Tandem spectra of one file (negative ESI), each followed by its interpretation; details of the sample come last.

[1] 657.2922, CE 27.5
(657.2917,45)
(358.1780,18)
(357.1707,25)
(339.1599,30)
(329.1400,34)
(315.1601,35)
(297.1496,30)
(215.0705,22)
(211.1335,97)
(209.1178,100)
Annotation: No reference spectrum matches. Formula candidates: C36H41N4O8- (100% of fragment height).

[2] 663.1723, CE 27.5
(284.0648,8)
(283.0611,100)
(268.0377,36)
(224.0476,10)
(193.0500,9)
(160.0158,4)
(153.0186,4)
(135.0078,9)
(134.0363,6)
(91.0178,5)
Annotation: Ion C34H31O14-, likely [M-H]- of C34H32O14; structure open.
Assigned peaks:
  153.0186 C7H5O4-
  193.0500 C10H9O4-
  268.0377 C15H8O5-•
  283.0611 C16H11O5-

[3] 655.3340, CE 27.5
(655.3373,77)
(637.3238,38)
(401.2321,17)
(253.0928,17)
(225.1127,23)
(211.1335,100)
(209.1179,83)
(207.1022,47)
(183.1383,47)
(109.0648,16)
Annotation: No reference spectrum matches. Formula candidates: C34H47N4O9- (100% of fragment height). Mass differences fit H2O to 637.3238.

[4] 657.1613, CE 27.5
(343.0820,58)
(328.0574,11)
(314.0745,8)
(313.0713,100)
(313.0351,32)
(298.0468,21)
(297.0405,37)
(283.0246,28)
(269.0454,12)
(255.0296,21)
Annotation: Best ion formula, uncertain: C35H29O13-.
Assigned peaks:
  269.0454 C15H9O5-
  297.0405 C16H9O6-
  313.0351 C16H9O7-
  313.0713 C17H13O6-
  343.0820 C18H15O7-

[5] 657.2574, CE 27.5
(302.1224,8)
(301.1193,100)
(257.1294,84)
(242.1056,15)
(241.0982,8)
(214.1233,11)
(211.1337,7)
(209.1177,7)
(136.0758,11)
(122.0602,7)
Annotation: Best ion formula, uncertain: C35H37N4O9-.
Assigned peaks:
  122.0602 C7H8NO-
  209.1177 C12H17O3-
  211.1337 C12H19O3-
  214.1233 C14H16NO-
  241.0982 C14H13N2O2-
  242.1056 C14H14N2O2-•
  257.1294 C15H17N2O2-
  301.1193 C16H17N2O4-

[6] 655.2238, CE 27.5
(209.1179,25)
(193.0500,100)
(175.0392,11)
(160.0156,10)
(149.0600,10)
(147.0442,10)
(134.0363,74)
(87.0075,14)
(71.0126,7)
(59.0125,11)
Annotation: Ion C30H39O16-, likely [M-H]- of C30H40O16; structure open. Class: Prenol lipids.
Assigned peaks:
  134.0363 C8H6O2-•
  147.0442 C9H7O2-
  149.0600 C9H9O2-
  175.0392 C10H7O3-
  193.0500 C10H9O4-
  209.1179 C12H17O3-

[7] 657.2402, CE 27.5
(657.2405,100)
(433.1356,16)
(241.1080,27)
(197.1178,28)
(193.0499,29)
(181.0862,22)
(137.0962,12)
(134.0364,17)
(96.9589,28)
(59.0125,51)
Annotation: Best ion formula, uncertain: C30H41O16-.
Assigned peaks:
  134.0364 C8H6O2-•
  137.0962 C9H13O-
  181.0862 C10H13O3-
  193.0499 C10H9O4-
  197.1178 C11H17O3-
  241.1080 C12H17O5-
  433.1356 C18H25O12-
  657.2405 precursor

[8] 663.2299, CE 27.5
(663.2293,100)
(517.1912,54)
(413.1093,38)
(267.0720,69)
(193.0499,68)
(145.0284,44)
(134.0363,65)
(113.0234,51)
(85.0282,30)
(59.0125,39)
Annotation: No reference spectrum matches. Formula candidates: C33H35N4O11- (93% of fragment height).
